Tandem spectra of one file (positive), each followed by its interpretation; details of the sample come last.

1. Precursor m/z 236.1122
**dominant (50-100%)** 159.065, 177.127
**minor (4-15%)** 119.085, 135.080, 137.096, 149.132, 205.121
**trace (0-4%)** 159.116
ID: Composition C9H18NO6+; not identified further. This scan alone may not settle the call. Elutes at 2.9 min.

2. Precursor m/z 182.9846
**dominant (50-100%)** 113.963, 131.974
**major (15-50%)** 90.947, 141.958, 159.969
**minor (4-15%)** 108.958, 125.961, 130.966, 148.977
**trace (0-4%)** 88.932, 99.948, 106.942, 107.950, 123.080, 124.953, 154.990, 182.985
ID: Likely inorganic or metal-containing ion. Elutes at 2.9 min.

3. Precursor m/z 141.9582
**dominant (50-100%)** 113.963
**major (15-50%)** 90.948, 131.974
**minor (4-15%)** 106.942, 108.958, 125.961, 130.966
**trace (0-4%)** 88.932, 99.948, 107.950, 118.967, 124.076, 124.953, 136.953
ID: Likely inorganic or metal-containing ion. Elutes at 2.9 min.

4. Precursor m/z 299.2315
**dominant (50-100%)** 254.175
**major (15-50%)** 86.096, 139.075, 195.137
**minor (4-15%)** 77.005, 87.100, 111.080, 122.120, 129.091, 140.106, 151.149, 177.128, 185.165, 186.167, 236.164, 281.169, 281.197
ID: Losses from the precursor: C2H7N to 254.175. Tentative formulas, best first: C16H31N2O3+, score 0.90. Top candidate: [M+H]+ of C16H30N2O3. If C16H31N2O3+: assigned ions: 254.175 C14H24NO3+, 236.164 C14H22NO2+, 195.137 C12H19O2+, 185.165 C10H21N2O+, 140.106 C8H14NO+, 139.075 C8H11O2+, 129.091 C7H13O2+, 111.080 C7H11O+, 86.096 C5H12N+. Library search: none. Elutes at 2.9 min.

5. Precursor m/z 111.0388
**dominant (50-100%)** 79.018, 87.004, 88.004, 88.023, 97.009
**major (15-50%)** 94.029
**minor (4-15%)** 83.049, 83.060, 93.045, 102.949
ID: No formula scored well. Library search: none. Elutes at 3.0 min.

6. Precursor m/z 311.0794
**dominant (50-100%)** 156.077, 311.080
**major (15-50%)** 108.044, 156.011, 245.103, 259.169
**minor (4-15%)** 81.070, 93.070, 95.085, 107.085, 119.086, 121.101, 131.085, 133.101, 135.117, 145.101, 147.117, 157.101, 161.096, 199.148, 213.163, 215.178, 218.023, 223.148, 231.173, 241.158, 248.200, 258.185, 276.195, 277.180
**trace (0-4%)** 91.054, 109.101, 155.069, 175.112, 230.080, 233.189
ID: Tentatively Sulfadimethoxine, COc1cc(NS(=O)(=O)c2ccc(N)cc2)nc(OC)n1 (C12H14N4O4S, [M+H]+). Likely class: Benzene and substituted derivatives. Elutes at 3.0 min.
Ranked candidates for C12H14N4O4S [M+H]+: Sulfadimethoxine, COc1cc(NS(=O)(=O)c2ccc(N)cc2)nc(OC)n1: 0.58; Sulfadoxine, COc1ncnc(NS(=O)(=O)c2ccc(N)cc2)c1OC: 0.21; sulphamoprine, COc1cc(OC)nc(NS(=O)(=O)c2ccc(N)cc2)n1: 0.08; something else: 0.13
Assigned peaks: 311.080 precursor; 245.103 C12H13N4O2+ (H2O2S lost); 218.023 C6H8N3O4S+ (C6H7N lost); 156.077 C6H10N3O2+; 156.011 C6H6NO2S+; 135.117 C10H15+; 133.101 C10H13+; 131.085 C10H11+; 121.101 C9H13+; 119.086 C9H11+; 109.101 C8H13+; 108.044 C6H6NO+; 107.085 C8H11+; 95.085 C7H11+; 93.070 C7H9+; 91.054 C7H7+; 81.070 C6H9+

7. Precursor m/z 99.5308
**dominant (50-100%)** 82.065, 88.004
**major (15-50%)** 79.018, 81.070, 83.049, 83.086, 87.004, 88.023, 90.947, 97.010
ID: No formula scored well. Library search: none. Elutes at 3.0 min.

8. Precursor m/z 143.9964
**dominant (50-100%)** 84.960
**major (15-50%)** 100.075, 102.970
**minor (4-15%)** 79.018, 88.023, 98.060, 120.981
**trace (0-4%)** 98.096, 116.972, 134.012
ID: Reads as calcium adduct ion (CaC3H6NO3+). Elutes at 3.1 min.

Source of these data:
Sample origin: Homo sapiens
MS platform: Q Exactive
Preparation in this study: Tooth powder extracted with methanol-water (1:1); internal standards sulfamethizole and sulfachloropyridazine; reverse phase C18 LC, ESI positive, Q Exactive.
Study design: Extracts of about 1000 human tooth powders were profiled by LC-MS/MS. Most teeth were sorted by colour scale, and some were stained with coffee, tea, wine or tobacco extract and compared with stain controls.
This injection: clinical group: no disease reported; material: tooth powder; extract: methanol-water (1:1); method: C18 reverse phase, ESI positive, Q Exactive
Project: phase2 1000 teeth
